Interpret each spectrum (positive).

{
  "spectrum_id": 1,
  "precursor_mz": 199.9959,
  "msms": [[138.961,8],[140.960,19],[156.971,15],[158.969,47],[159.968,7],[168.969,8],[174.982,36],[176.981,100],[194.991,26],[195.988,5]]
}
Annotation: Reads as inorganic or metal-containing ion. RT = 356 s

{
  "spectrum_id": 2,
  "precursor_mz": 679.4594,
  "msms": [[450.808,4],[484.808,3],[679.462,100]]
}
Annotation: The ion is C33H68NaO12+. Another ion of the same compound would help confirm this. RT = 372 s

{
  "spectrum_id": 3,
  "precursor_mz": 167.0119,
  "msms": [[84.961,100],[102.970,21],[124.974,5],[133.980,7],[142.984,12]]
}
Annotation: Reads as inorganic or metal-containing ion. RT = 387 s

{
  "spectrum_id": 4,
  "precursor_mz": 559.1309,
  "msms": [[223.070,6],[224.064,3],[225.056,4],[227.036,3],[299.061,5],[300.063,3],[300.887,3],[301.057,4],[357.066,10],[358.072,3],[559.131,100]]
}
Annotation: Reads as siloxane background ion. A better scan would help confirm this. RT = 519 s

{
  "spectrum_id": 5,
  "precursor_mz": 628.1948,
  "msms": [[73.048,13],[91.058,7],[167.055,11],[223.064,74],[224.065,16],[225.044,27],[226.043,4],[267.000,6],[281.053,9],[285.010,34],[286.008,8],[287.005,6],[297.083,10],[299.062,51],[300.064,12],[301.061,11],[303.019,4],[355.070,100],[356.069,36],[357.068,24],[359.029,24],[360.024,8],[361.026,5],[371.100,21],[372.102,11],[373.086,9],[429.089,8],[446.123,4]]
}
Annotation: Reads as siloxane background ion. RT = 555 s

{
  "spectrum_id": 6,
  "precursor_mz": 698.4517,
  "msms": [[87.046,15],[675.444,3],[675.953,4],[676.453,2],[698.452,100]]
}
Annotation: Reads as siloxane background ion. A better scan would help confirm this. RT = 579 s

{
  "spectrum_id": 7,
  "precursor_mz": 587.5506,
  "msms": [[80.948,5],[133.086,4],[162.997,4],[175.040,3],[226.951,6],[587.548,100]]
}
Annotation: Reads as inorganic or metal-containing ion. A better scan would help confirm this. RT = 624 s

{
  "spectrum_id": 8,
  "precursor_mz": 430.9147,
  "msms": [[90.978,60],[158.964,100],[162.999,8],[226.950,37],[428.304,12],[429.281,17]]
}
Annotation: Probably not a sample metabolite as such: salt cluster ion, C6H6O12Na7+. RT = 670 s

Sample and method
Instrument: maXis
Study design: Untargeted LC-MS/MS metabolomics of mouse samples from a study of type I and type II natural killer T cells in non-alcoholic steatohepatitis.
Run type: blank
Method: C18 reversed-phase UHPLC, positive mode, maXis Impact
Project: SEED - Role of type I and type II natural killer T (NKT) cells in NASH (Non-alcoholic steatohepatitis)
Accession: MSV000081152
